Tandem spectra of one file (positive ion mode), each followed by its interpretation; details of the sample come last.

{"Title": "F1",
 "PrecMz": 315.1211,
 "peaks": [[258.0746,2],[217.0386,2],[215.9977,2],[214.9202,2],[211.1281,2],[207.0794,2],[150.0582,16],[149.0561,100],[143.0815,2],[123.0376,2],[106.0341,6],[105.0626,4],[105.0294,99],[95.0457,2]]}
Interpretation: Composition C18H19O5+; not identified further. This scan alone may not settle the call. Some main peaks are unassigned, so the spectrum may be mixed. Eluted at 3.2 min.

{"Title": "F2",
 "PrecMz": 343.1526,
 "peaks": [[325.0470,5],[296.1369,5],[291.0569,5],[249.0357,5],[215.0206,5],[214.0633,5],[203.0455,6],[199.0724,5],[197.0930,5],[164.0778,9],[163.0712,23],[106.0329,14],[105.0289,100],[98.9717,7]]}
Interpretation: Composition C20H23O5+; not identified further. Some main peaks are unassigned, so the spectrum may be mixed. Eluted at 3.2 min.

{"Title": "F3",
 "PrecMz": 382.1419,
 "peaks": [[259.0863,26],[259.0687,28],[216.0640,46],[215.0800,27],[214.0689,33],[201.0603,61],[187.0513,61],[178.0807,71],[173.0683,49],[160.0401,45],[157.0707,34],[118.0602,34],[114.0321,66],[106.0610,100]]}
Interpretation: Ion formula probably C17H24N3O5S+. Confidence 0.54. Eluted at 3.4 min.
Fragment ions: 118.0602: C3H8N3O2+; 201.0603: C12H11NS+•; 214.0689: C13H12NS+ loss of C4H12N2O5; 215.0800: C12H11N2O2+ loss of C5H13NO3S; 259.0863: C11H17NO4S+•
Structure candidates, most likely first: CC(=O)C(NC(=O)C(N)c1ccc(O)cc1)C1NC(C(=O)O)C(C)(C)S1 as [M+H]+ (0.08); Phenethicillin, CC(Oc1ccccc1)C(=O)NC1C(=O)N2C1SC(C)(C)C2C(=O)O as [M+NH4]+ (0.07); COC(=O)C1NC(C(NC(=O)C(N)c2ccccc2)C(=O)O)SC1(C)C as [M+H]+ (in silico) (0.03); CC1(C)SC(CC(NC(=O)C(N)c2ccccc2)C(=O)O)NC1C(=O)O as [M+H]+ (0.03); something else (0.79)

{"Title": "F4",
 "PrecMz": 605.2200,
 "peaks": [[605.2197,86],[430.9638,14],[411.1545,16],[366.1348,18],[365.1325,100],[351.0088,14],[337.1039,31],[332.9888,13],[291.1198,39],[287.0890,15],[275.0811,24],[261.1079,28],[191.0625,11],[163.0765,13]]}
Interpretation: Ion formula probably C28H38NaO13+. This scan alone may not settle the call. Eluted at 3.5 min.

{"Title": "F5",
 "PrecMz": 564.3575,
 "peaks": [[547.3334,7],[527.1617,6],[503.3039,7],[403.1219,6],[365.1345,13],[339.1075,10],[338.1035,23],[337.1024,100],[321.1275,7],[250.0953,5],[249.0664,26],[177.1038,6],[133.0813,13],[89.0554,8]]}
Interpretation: Composition C24H54NO13+; not identified further. This scan alone may not settle the call. Some main peaks are unassigned, so the spectrum may be mixed. Eluted at 3.5 min.

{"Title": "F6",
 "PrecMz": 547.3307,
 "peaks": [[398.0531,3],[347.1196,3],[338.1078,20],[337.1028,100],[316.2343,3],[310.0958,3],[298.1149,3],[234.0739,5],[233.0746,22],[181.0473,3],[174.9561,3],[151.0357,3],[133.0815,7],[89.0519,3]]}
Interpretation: Ion formula probably C24H51O13+. Another ion of the same compound would help confirm this. Some main peaks are unassigned, so the spectrum may be mixed. Eluted at 3.5 min.

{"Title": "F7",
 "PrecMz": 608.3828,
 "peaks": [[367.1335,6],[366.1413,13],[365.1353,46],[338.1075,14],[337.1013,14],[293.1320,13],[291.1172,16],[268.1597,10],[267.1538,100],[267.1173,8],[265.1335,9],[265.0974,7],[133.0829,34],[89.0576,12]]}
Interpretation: Ion formula probably C26H58NO14+. This scan alone may not settle the call. Some main peaks are unassigned, so the spectrum may be mixed. Eluted at 3.5 min.

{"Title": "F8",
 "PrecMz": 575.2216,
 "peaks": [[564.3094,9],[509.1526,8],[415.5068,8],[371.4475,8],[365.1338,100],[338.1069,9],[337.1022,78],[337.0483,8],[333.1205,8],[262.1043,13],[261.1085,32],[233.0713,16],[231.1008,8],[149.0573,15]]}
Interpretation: Likely formula C31H36O9 ([M+Na]+, ion C31H36NaO9+). This scan alone may not settle the call. Confidence 0.72. Eluted at 3.6 min.
Fragment ions: 149.0573: C7H10NaO2+; 231.1008: C14H15O3+; 261.1085: C13H18NaO4+; 337.1022: C18H18NaO5+; 365.1338: C20H22NaO5+

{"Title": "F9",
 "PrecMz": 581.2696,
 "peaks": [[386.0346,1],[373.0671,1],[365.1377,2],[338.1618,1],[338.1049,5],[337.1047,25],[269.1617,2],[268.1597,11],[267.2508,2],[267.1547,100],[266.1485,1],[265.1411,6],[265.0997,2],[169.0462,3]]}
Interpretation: Ion formula probably C31H42NaO9+. This scan alone may not settle the call. Confidence 0.72. Eluted at 3.6 min.
Fragment ions: 265.1411: C13H22NaO4+; 267.1547: C13H24NaO4+

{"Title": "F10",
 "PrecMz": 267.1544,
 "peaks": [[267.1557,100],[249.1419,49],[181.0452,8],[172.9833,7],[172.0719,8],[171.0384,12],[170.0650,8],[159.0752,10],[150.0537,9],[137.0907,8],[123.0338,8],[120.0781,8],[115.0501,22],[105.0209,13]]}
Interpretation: Ion formula probably C13H24NaO4+. This scan alone may not settle the call. Eluted at 3.6 min.

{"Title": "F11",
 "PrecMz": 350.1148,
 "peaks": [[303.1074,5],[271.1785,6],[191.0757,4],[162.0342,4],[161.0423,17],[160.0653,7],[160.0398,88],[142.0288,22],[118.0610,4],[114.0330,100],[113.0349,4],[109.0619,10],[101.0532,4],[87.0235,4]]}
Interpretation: Tentatively Ampicillin, CC1(C)SC2C(NC(=O)C(N)c3ccccc3)C(=O)N2C1C(=O)O or a related isomer (C16H19N3O4S, [M+H]+). Class: Lactams. Confidence 0.62. Eluted at 3.6 min.
Fragment ions: 113.0349: C4H5N2O2+; 160.0398: C9H6NO2+ loss of C7H14N2O2S
Structure candidates for C16H19N3O4S [M+H]+, most likely first: Ampicillin, CC1(C)SC2C(NC(=O)C(N)c3ccccc3)C(=O)N2C1C(=O)O (0.62); CC1(C)SC2CC(=O)N2C1C(=O)ONC(=O)C(N)c1ccccc1 (0.03); something else (0.35)

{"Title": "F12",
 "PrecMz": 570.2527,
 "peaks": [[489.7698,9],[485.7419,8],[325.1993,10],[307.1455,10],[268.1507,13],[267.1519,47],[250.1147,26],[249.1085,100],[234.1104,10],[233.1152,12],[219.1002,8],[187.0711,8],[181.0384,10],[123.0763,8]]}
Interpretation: Composition C27H40NO12+; not identified further. This scan alone may not settle the call. Some main peaks are unassigned, so the spectrum may be mixed. Eluted at 3.6 min.

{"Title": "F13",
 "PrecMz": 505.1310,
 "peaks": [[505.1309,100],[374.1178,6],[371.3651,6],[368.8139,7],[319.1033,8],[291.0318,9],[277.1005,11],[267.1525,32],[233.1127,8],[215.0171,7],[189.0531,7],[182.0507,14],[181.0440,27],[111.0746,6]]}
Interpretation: Ion formula probably C22H26NaO12+. This scan alone may not settle the call. Eluted at 3.7 min.

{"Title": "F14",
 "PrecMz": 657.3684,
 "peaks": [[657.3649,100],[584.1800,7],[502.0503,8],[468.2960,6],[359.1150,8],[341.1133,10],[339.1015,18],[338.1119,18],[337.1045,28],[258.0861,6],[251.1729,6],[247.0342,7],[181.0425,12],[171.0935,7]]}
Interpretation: Ion formula probably C28H58NaO15+. Another ion of the same compound would help confirm this. Eluted at 3.7 min.

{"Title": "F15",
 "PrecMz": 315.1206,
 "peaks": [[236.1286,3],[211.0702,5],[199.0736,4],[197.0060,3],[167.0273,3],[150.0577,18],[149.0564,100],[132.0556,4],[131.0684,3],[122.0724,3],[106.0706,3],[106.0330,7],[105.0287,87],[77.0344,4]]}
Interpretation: Composition C18H19O5+; not identified further. Some main peaks are unassigned, so the spectrum may be mixed. Eluted at 3.7 min.

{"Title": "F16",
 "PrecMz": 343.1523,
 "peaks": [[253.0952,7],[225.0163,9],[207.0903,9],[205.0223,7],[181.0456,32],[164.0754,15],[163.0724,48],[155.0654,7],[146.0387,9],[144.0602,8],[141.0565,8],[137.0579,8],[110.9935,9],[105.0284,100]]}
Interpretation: Composition C20H23O5+; not identified further. Some main peaks are unassigned, so the spectrum may be mixed. Eluted at 3.7 min.

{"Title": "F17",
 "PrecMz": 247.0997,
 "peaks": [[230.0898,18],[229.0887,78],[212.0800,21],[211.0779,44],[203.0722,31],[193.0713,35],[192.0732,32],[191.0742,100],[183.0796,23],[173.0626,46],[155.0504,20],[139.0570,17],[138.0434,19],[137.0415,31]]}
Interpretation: Precursor loses H2O to 229.0887, 2 H2O to 211.0779. No formula scored well. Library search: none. Eluted at 3.9 min.

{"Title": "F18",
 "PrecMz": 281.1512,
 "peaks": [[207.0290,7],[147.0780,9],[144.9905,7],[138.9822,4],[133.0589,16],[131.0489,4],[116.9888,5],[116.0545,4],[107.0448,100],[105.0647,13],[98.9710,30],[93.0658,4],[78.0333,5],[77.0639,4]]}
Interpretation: Composition C19H21O2+; not identified further. This scan alone may not settle the call. Some main peaks are unassigned, so the spectrum may be mixed. Eluted at 4.0 min.

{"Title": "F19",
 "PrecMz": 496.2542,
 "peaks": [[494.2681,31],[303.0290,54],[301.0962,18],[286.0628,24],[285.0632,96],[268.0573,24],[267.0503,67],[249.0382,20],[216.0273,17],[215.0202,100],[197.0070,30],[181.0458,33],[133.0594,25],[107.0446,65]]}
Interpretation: Composition C25H38NO9+; not identified further. This scan alone may not settle the call. Eluted at 4.0 min.

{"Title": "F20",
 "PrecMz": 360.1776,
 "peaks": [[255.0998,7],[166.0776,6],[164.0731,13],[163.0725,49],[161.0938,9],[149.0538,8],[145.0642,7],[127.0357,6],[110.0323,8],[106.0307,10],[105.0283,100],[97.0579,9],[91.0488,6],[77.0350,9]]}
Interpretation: Ion formula probably C20H26NO5+. This scan alone may not settle the call. Some main peaks are unassigned, so the spectrum may be mixed. Eluted at 4.1 min.

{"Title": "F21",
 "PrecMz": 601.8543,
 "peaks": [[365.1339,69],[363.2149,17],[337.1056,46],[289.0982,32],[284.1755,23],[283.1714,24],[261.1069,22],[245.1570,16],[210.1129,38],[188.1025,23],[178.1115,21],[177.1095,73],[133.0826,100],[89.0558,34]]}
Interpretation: No formula scored well. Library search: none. Eluted at 4.2 min.

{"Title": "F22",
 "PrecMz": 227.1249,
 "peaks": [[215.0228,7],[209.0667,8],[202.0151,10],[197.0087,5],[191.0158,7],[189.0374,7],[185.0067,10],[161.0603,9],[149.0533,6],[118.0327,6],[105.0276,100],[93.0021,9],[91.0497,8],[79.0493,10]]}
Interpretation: Ion formula probably C10H20NaO4+. Another ion of the same compound would help confirm this. Some main peaks are unassigned, so the spectrum may be mixed. Eluted at 4.2 min.

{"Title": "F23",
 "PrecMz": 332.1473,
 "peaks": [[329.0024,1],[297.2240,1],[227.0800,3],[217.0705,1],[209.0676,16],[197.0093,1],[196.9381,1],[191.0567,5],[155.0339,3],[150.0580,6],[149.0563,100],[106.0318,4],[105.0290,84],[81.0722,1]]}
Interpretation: Composition C18H22NO5+; not identified further. This scan alone may not settle the call. Some main peaks are unassigned, so the spectrum may be mixed. Eluted at 4.2 min.

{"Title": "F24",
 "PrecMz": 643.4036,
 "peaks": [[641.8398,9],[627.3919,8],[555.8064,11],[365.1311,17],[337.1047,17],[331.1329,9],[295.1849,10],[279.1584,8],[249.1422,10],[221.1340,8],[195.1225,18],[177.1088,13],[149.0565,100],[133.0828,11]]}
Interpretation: Ion formula probably C34H59O11+. This scan alone may not settle the call. Some main peaks are unassigned, so the spectrum may be mixed. Eluted at 4.2 min.

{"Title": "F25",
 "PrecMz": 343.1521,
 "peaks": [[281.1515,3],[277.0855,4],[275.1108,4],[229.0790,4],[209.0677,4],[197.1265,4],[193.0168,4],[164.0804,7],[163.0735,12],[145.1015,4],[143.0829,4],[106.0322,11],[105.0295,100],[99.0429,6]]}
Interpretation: Composition C20H23O5+; not identified further. Some main peaks are unassigned, so the spectrum may be mixed. Eluted at 4.2 min.

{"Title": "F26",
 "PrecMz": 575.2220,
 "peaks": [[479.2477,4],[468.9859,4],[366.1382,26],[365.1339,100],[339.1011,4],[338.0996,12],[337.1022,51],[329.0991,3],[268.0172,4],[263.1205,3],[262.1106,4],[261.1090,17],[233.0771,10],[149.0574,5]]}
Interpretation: Likely formula C31H36O9 ([M+Na]+, ion C31H36NaO9+). Confidence 0.76. Eluted at 4.4 min.
Fragment ions: 149.0574: C7H10NaO2+; 233.0771: C11H14NaO4+; 261.1090: C13H18NaO4+; 337.1022: C18H18NaO5+; 338.0996: C16H18O8+•; 365.1339: C20H22NaO5+

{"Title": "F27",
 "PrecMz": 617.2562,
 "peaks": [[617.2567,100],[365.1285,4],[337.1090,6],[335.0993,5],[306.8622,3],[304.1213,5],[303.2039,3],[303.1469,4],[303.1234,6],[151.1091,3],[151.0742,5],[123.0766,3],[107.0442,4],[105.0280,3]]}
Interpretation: Ion formula probably C30H42NaO12+. This scan alone may not settle the call. Eluted at 4.4 min.

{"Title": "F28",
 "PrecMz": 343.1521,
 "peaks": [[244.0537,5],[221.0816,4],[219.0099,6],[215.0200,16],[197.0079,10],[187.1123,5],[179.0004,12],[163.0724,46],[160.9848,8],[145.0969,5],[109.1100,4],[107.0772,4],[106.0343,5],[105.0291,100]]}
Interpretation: Composition C20H23O5+; not identified further. Some main peaks are unassigned, so the spectrum may be mixed. Eluted at 4.8 min.

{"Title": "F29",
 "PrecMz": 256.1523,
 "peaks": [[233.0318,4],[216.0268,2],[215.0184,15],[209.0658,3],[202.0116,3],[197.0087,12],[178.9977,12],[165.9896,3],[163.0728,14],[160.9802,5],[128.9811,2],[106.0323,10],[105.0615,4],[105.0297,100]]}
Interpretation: Ion formula probably C13H22NO4+. This scan alone may not settle the call. Some main peaks are unassigned, so the spectrum may be mixed. Eluted at 4.9 min.

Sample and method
Species: Homo sapiens
Acquired on: maXis
Study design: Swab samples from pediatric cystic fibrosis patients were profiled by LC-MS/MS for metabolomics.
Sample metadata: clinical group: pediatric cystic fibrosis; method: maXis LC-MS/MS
Data set: Pediatric CF samples
